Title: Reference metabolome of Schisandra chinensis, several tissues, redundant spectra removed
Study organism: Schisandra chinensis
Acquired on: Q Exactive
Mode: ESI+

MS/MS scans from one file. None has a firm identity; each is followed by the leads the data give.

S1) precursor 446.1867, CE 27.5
55.0187, 88 C3H3O+
57.0344, 145 C3H5O+
61.0293, 52 C2H5O2+
69.0343, 183 C4H5O+
71.0499, 120 C4H7O+
73.0291, 199 C3H5O2+
73.0476, 82
84.0814, 88
85.0290, 333 C4H5O2+
85.0849, 38
89.0603, 911 C4H9O2+
91.0583, 105
97.0289, 286 C5H5O2+
115.0394, 151 C5H7O3+
121.0651, 208 C8H9O+
127.0391, 113 C6H7O3+
133.0496, 187 C5H9O4+
135.0304, 46
135.0652, 526 C5H11O4+
138.0916, 55
145.0494, 158 C6H9O4+
147.0441, 53 C9H7O2+
152.0567, 999
153.0405, 66 C4H9O6+
163.0603, 56 C6H11O5+
213.0763, 40 C10H13O5+
219.0199, 48
360.0290, 86
Ion C16H32NO13+, likely [M+NH4]+ of C16H28O13; structure open. Estimated probability 0.82.

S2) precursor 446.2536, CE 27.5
67.0548, 70 C5H7+
81.0706, 108 C6H9+
93.0703, 83 C7H9+
95.0861, 97 C7H11+
102.8863, 57
107.0860, 60 C8H11+
119.0855, 103 C9H11+
132.0910, 56
188.1290, 59 C9H18NO3+
195.8687, 57
227.0700, 62 C14H11O3+
258.0891, 67
271.0600, 148
285.0767, 186
300.0998, 329 C17H16O5+•
301.1069, 141 C17H17O5+
307.8943, 63
384.2864, 53
401.1461, 89
401.1956, 999 C23H29O6+ (C2H7N lost)
402.1958, 101
408.9583, 55
Tentative composition C25H36NO6+. Estimated probability 0.80.

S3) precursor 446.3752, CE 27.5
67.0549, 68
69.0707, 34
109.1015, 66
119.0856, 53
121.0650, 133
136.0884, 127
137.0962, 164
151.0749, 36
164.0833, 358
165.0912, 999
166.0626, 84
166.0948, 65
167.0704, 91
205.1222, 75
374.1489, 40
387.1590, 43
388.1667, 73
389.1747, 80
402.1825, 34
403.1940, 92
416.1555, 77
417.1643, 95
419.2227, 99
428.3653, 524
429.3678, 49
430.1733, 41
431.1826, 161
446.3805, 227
Precursor loses H2O to 428.3653. Fragments with one fitting formula: 137.0962 C9H13O+, 121.0650 C8H9O+, 119.0856 C9H11+, 109.1015 C8H13+. Tentative formulas, best first: C27H48N3O2+ (score 0.14, explains 56%); C25H53NO3P+ (score 0.13, explains 64%).
